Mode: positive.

Scan(spectrum_id="S1", pepmass=441.3003, precursor_charge="1+", masses=[57.070, 69.070, 71.086, 81.070, 83.086, 89.060, 95.086, 99.080, 107.086, 109.101, 119.086, 121.101, 123.117, 133.086, 135.080, 135.117, 147.117, 161.133, 173.096, 174.100, 191.107, 226.145, 283.172, 285.184, 305.153, 405.280, 423.290, 441.301], heights=[9.9, 21.6, 9.3, 16.1, 11.0, 16.7, 26.5, 10.9, 13.3, 22.2, 6.6, 10.5, 10.2, 10.3, 9.2, 7.2, 6.6, 7.4, 100.0, 9.3, 7.8, 7.2, 7.4, 6.9, 8.1, 6.6, 17.8, 53.7], assignment=["C4H9+", "C5H9+", "C5H11+", "C6H9+", "C6H11+", "", "C7H11+", "C6H11O+", "C8H11+", "C8H13+", "C9H11+", "C9H13+", "C9H15+", "", "C9H11O+", "C10H15+", "C11H15+", "C12H17+", "C12H13O+", "", "C12H15O2+", "", "", "C19H25O2+", "", "C28H37O2+", "C28H39O3+", "precursor"])
Annotation: Ion C28H41O4+, likely [M+H]+ of C28H40O4; structure open. Likely class: Steroids and steroid derivatives. Eluted at 391 s.

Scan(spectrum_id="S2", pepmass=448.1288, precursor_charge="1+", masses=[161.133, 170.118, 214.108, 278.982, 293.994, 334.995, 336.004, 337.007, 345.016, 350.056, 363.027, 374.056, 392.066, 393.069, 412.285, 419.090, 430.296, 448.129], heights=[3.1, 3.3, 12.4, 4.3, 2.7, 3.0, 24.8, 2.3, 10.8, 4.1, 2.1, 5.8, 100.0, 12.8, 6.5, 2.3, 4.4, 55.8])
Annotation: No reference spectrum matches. Tentative formulas, best first: C18H28NO8P2+ (score 0.62, explains 79%). If C18H28NO8P2+: main product ions: 392.066 C14H20NO8P2+, 374.056 C14H18NO7P2+, 350.056 C12H18NO7P2+, 336.004 C10H12NO8P2+, 278.982 C8H9O7P2+, 214.108 C10H16NO4+. Neutral losses: C4H8 to 392.066. Eluted at 392 s.

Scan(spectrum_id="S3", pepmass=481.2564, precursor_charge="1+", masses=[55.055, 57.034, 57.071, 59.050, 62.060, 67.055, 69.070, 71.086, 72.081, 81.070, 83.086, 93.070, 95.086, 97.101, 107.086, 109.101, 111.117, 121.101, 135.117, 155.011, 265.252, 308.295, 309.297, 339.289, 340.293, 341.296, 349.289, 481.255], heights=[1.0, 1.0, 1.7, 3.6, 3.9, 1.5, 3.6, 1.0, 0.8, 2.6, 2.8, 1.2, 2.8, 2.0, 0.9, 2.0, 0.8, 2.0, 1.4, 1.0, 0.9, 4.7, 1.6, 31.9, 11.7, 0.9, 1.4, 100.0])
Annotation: The ion is C27H38NaO6+. Another ion of the same compound would help confirm this. Eluted at 392 s.

Scan(spectrum_id="S4", pepmass=403.2476, precursor_charge="1+", masses=[81.070, 91.054, 93.070, 95.049, 95.086, 105.070, 107.086, 109.101, 119.086, 123.044, 133.101, 145.101, 147.117, 155.070, 157.101, 159.117, 185.096, 187.148, 189.164, 203.107, 235.133, 246.112, 287.164, 293.190, 311.201, 325.216, 343.226, 384.253], heights=[30.5, 20.7, 21.0, 53.9, 33.4, 20.7, 23.5, 100.0, 25.5, 48.2, 25.5, 29.0, 36.0, 44.1, 17.6, 17.9, 20.0, 30.8, 37.6, 19.4, 35.0, 19.9, 19.8, 23.9, 21.9, 17.9, 78.8, 22.6], assignment=["C6H9+", "C7H7+", "C7H9+", "C6H7O+", "C7H11+", "C8H9+", "C8H11+", "C8H13+", "C9H11+", "C7H7O2+", "C10H13+", "C11H13+", "C11H15+", "C8H11O3+", "C12H13+", "C12H15+", "C13H13O+", "C14H19+", "C14H21+", "C13H15O2+", "C14H19O3+", "", "C18H23O3+", "C21H25O+", "C21H27O2+", "C22H29O2+", "C22H31O3+", ""])
Annotation: Ion C24H35O5+, likely [M+H]+ of C24H34O5; structure open. Likely class: Prenol lipids. Eluted at 393 s.

Scan(spectrum_id="S5", pepmass=192.0657, precursor_charge="1+", masses=[81.070, 95.086, 107.086, 121.101, 135.081, 135.117, 146.060, 150.055, 173.133, 174.055, 175.059, 192.065], heights=[1.6, 1.7, 2.1, 1.6, 1.5, 2.1, 1.5, 2.5, 1.5, 71.2, 4.2, 100.0], assignment=["", "", "", "", "", "", "", "", "", "C10H8NO2+", "", "precursor"])
Annotation: The ion is C10H10NO3+. A better scan would help confirm this. Eluted at 393 s.

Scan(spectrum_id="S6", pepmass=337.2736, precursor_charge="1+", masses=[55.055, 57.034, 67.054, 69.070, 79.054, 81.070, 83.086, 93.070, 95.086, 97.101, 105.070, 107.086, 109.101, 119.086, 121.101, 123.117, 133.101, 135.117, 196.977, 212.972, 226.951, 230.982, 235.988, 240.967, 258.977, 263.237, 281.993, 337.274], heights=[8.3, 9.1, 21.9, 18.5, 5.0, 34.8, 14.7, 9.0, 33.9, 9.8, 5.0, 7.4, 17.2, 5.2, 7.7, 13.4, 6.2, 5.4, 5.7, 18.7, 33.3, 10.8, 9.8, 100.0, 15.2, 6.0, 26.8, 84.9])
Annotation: The ion is C21H37O3+. Eluted at 393 s.

Scan(spectrum_id="S7", pepmass=321.2426, precursor_charge="1+", masses=[69.070, 71.086, 81.070, 83.085, 93.070, 95.086, 97.101, 99.080, 107.086, 109.065, 109.101, 111.080, 119.086, 121.101, 123.080, 133.101, 137.096, 139.112, 147.117, 161.132, 179.143, 180.146, 193.159, 261.221, 265.180, 266.183, 303.232, 321.242], heights=[2.7, 2.0, 2.8, 1.4, 2.1, 4.2, 1.4, 1.7, 1.9, 2.3, 1.9, 1.1, 1.8, 3.1, 15.1, 1.3, 1.9, 1.8, 1.2, 1.1, 41.5, 3.1, 1.2, 1.4, 17.2, 1.7, 4.8, 100.0], assignment=["C5H9+", "C5H11+", "C6H9+", "", "C7H9+", "C7H11+", "", "C6H11O+", "C8H11+", "C7H9O+", "C8H13+", "", "C9H11+", "C9H13+", "C8H11O+", "", "C9H13O+", "C9H15O+", "", "", "C12H19O+", "", "", "", "C16H25O3+", "", "C20H31O2+", "precursor"])
Annotation: A weak lead: FA 20:4;O, C20H32O3, [M+H]+. Eluted at 394 s.

Scan(spectrum_id="S8", pepmass=377.2305, precursor_charge="1+", masses=[69.070, 81.070, 83.085, 109.101, 210.112, 261.146, 279.157, 280.160, 335.189, 336.193, 337.206, 355.216, 359.222, 377.230], heights=[1.3, 0.8, 0.5, 0.5, 0.5, 2.4, 14.3, 1.5, 1.1, 0.6, 1.7, 0.5, 0.6, 100.0], assignment=["C5H9+", "C6H9+", "", "", "", "C14H22NaO3+", "C14H24NaO4+", "", "", "", "", "", "", "precursor"])
Annotation: Ion C20H34NaO5+, likely [M+Na]+ of C20H34O5; structure open. Eluted at 395 s.
Chance of each structure for C20H34O5 [M+Na]+: CCC1OC(=O)C(C)=CC(C)C(O)C(C)CCC(=O)C(C)C(O)C1C (7%); CCC1OC(=O)C(C)C(O)C(C)C(O)C(C)CCC(=O)C(C)=CC1C (6%); not listed (87%)

Scan(spectrum_id="S9", pepmass=517.2326, precursor_charge="1+", masses=[81.070, 95.086, 109.101, 263.237, 337.273, 431.192, 481.256, 482.259, 517.233], heights=[0.8, 0.6, 0.8, 0.6, 0.5, 0.5, 23.3, 3.5, 100.0], assignment=["", "", "", "", "", "", "C27H38NaO6+", "", "precursor"])
Annotation: Ion C27H39ClNaO6+, likely [M+Na]+ of C27H39ClO6; structure open. Eluted at 398 s.

Scan(spectrum_id="S10", pepmass=361.2368, precursor_charge="1+", masses=[60.045, 67.054, 69.070, 81.070, 95.086, 102.055, 107.086, 109.101, 119.086, 121.101, 123.044, 135.117, 147.117, 187.148, 189.164, 201.164, 264.269, 282.279, 283.206, 283.283, 293.190, 311.200, 325.216, 329.211, 342.300, 343.227, 343.303, 361.236], heights=[99.5, 24.6, 25.5, 36.8, 39.9, 25.8, 30.4, 70.8, 23.3, 29.8, 30.2, 23.3, 26.0, 26.0, 62.7, 27.7, 63.3, 94.9, 25.4, 26.8, 23.6, 50.2, 22.7, 37.7, 93.9, 32.2, 34.5, 100.0], assignment=["", "C5H7+", "C5H9+", "C6H9+", "C7H11+", "", "C8H11+", "C8H13+", "C9H11+", "C9H13+", "C7H7O2+", "C10H15+", "C11H15+", "C14H19+", "C14H21+", "C15H21+", "", "", "C20H27O+", "", "C21H25O+", "C21H27O2+", "C22H29O2+", "C21H29O3+", "", "C22H31O3+", "", "precursor"])
Annotation: Ion C22H33O4+, likely [M+H]+ of C22H32O4; structure open. Eluted at 399 s.
Chance of each structure for C22H32O4 [M+H]+: Guignardone Y, COC1CC(O)C2=C(CC3C(C(C)=CCC=C(C)C)CCC3(C)O2)C1=O (18%); not listed (82%)

Scan(spectrum_id="S11", pepmass=452.2764, precursor_charge="1+", masses=[56.050, 81.070, 93.070, 95.085, 102.055, 105.070, 107.085, 109.101, 145.101, 159.117, 173.133, 195.117, 201.164, 211.148, 229.195, 236.089, 239.179, 251.179, 253.195, 257.189, 258.192, 279.174, 297.184, 380.219, 398.233, 434.266, 435.270, 452.277], heights=[1.6, 2.8, 1.6, 2.5, 2.0, 2.3, 2.2, 2.1, 2.8, 2.7, 2.7, 1.6, 6.8, 1.5, 4.9, 15.1, 3.3, 5.4, 2.4, 16.4, 2.1, 4.9, 2.1, 2.0, 3.2, 11.2, 1.5, 100.0], assignment=["C3H6N+", "C6H9+", "C7H9+", "C7H11+", "C4H8NO2+", "C8H9+", "C8H11+", "C8H13+", "C11H13+", "C12H15+", "C13H17+", "C15H15+", "C15H21+", "C16H19+", "C17H25+", "C10H15NNaO4+", "C18H23+", "C19H23+", "C19H25+", "C18H25O+", "", "C20H23O+", "C20H25O2+", "C22H31NNaO3+", "", "C26H37NNaO3+", "", "precursor"])
Annotation: Ion C26H39NNaO4+, likely [M+Na]+ of C26H39NO4; structure open. A better scan would help confirm this. Eluted at 399 s.

Scan(spectrum_id="S12", pepmass=472.3995, precursor_charge="1+", masses=[56.050, 60.045, 67.054, 69.070, 74.060, 81.070, 83.086, 95.086, 97.065, 109.101, 121.101, 198.149, 216.160, 217.163, 252.268, 253.195, 264.269, 270.279, 271.206, 282.279, 283.283, 300.290, 301.293, 413.305, 430.303, 431.310, 454.389, 472.400], heights=[3.0, 79.9, 3.1, 3.9, 3.8, 4.8, 3.1, 4.5, 2.7, 4.4, 3.2, 11.1, 66.9, 4.6, 2.7, 3.4, 3.6, 5.1, 7.2, 31.9, 3.3, 41.3, 4.8, 4.1, 3.2, 10.0, 5.6, 100.0], assignment=["", "C2H6NO+", "", "C5H9+", "C3H8NO+", "C6H9+", "", "C7H11+", "", "C8H13+", "", "C11H20NO2+", "C11H22NO3+", "", "", "C19H25+", "C18H34N+", "C17H36NO+", "", "C18H36NO+", "", "C18H38NO2+", "", "", "", "", "C27H52NO4+", "precursor"])
Annotation: A weak lead: Cer 27:1;O4, C27H53NO5, [M+H]+. Eluted at 400 s.

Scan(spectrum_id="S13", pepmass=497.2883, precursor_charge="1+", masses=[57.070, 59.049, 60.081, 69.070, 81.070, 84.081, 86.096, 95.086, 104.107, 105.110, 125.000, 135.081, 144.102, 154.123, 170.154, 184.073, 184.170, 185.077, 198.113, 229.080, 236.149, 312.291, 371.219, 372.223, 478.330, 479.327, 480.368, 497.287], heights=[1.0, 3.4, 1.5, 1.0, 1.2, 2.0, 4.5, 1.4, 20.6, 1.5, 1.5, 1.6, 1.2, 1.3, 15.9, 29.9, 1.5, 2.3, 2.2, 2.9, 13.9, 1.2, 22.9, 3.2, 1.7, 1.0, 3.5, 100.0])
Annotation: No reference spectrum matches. Formula: undetermined. Small ions: 170.154 C10H20NO+, 135.081 C9H11O+, 104.107 C5H14NO+, 86.096 C5H12N+, 84.081 C5H10N+, 60.081 C3H10N+, 59.049 C3H7O+. Commonly read as 104.107 (choline), though other structures fit. Eluted at 401 s.

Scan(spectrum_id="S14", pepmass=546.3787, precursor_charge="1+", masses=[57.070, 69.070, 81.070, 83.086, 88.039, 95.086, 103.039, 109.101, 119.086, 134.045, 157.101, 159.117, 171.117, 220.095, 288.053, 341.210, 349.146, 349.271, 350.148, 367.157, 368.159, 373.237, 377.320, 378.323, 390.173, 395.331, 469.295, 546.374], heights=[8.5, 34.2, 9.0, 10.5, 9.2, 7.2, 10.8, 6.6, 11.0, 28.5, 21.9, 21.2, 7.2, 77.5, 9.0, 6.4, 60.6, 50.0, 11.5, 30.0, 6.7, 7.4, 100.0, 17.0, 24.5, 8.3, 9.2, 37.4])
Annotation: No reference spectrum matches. Formula: undetermined. Small ions: 171.117 C13H15+, 159.117 C12H15+, 157.101 C12H13+, 119.086 C9H11+, 109.101 C8H13+, 103.039 C4H7O3+, 95.086 C7H11+, 88.039 C3H6NO2+, 83.086 C6H11+, 81.070 C6H9+, 69.070 C5H9+, 57.070 C4H9+. Eluted at 402 s.

Scan(spectrum_id="S15", pepmass=443.3152, precursor_charge="1+", masses=[57.070, 69.070, 81.070, 83.049, 83.086, 95.086, 107.086, 109.101, 119.086, 121.101, 123.117, 147.117, 163.148, 165.091, 167.079, 173.096, 174.100, 175.113, 181.159, 236.128, 254.139, 271.168, 283.170, 407.301, 411.215, 425.312, 426.098, 443.316], heights=[32.4, 100.0, 61.5, 30.1, 41.9, 44.6, 35.9, 30.8, 30.2, 29.3, 31.5, 22.4, 24.2, 20.0, 34.1, 35.6, 23.8, 24.2, 23.9, 34.4, 53.8, 22.5, 33.1, 27.5, 30.4, 54.1, 26.7, 50.2], assignment=["C4H9+", "C5H9+", "C6H9+", "C5H7O+", "C6H11+", "C7H11+", "C8H11+", "C8H13+", "C9H11+", "C9H13+", "C9H15+", "C11H15+", "C12H19+", "C10H13O2+", "", "C12H13O+", "", "C12H15O+", "C12H21O+", "", "", "", "C19H23O2+", "", "", "", "", "precursor"])
Annotation: Ion C28H43O4+, likely [M+H]+ of C28H42O4; structure open. A better scan would help confirm this. Eluted at 402 s.

Scan(spectrum_id="S16", pepmass=510.3577, precursor_charge="1+", masses=[69.070, 81.070, 83.086, 149.133, 157.101, 159.117, 171.117, 177.088, 197.132, 207.099, 253.195, 339.289, 377.320, 378.324], heights=[8.1, 2.1, 2.9, 2.9, 17.5, 18.5, 5.2, 3.2, 2.2, 2.4, 3.6, 2.6, 100.0, 15.8], assignment=["C5H9+", "", "", "", "C12H13+", "C12H15+", "C13H15+", "", "", "", "", "", "C28H41+", ""])
Annotation: Tentative composition C32H48NO4+. Eluted at 402 s.

Scan(spectrum_id="S17", pepmass=322.2741, precursor_charge="1+", masses=[62.060, 67.054, 69.070, 79.054, 81.070, 83.086, 93.070, 95.086, 97.101, 107.086, 109.101, 119.086, 121.101, 123.117, 133.101, 135.117, 149.133, 163.148, 173.096, 179.143, 191.107, 243.211, 261.221, 263.237, 304.264, 322.274], heights=[100.0, 6.6, 3.8, 3.0, 10.4, 2.9, 5.9, 10.2, 2.5, 4.8, 6.1, 2.1, 5.5, 3.3, 2.3, 3.9, 2.8, 2.1, 4.9, 4.7, 2.5, 2.2, 3.8, 2.1, 3.0, 11.1], assignment=["C2H8NO+", "C5H7+", "", "", "C6H9+", "", "C7H9+", "C7H11+", "", "C8H11+", "C8H13+", "", "C9H13+", "", "", "", "", "", "C12H13O+", "C12H19O+", "", "", "", "", "", "precursor"])
Annotation: A weak lead: NAE 18:3, C20H35NO2, [M+H]+. Eluted at 403 s.

Scan(spectrum_id="S18", pepmass=476.3008, precursor_charge="1+", masses=[135.080, 161.096, 173.096, 191.107, 192.110, 309.206, 323.164], heights=[20.2, 2.1, 10.8, 100.0, 7.8, 7.6, 5.0], assignment=["C9H11O+", "", "C12H13O+", "C12H15O2+ (piece *C(C)(C)c1ccc(OCC2CO2)cc1)", "", "C18H29O4+ (piece *C(C)(C)c1ccc(OCC(O)COCCOCCCC)cc1)", ""])
Annotation: [M+NH4]+ of C27H38O6, probably CCCCOCCOCC(O)COc1ccc(C(C)(C)c2ccc(OCC3CO3)cc2)cc1. Likely class: Benzene and substituted derivatives. Eluted at 403 s.
Chance of each structure for C27H38O6 [M+NH4]+: CCCCOCCOCC(O)COc1ccc(C(C)(C)c2ccc(OCC3CO3)cc2)cc1 (78%); not listed (22%)

Scan(spectrum_id="S19", pepmass=459.2745, precursor_charge="1+", masses=[101.060, 135.081, 161.096, 173.096, 191.107, 192.110, 235.133, 309.206, 323.164], heights=[2.4, 26.3, 2.3, 13.7, 100.0, 7.6, 2.7, 4.9, 4.4], assignment=["", "C9H11O+", "", "C12H13O+", "C12H15O2+ (piece *C(C)(C)c1ccc(OCC2CO2)cc1)", "", "", "C18H29O4+ (piece *C(C)(C)c1ccc(OCC(O)COCCOCCCC)cc1)", ""])
Annotation: [M+H]+ of C27H38O6, probably CCCCOCCOCC(O)COc1ccc(C(C)(C)c2ccc(OCC3CO3)cc2)cc1. Likely class: Benzene and substituted derivatives. Eluted at 403 s.
Chance of each structure for C27H38O6 [M+H]+: CCCCOCCOCC(O)COc1ccc(C(C)(C)c2ccc(OCC3CO3)cc2)cc1 (71%); not listed (29%)

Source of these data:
Source: Alternaria
Acquired on: Q Exactive
Material: fungal culture extract
Time: 3 weeks
Method: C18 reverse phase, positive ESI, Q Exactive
Extract: ethyl acetate
Dataset: Chemical and Genetic Fungal Diversity
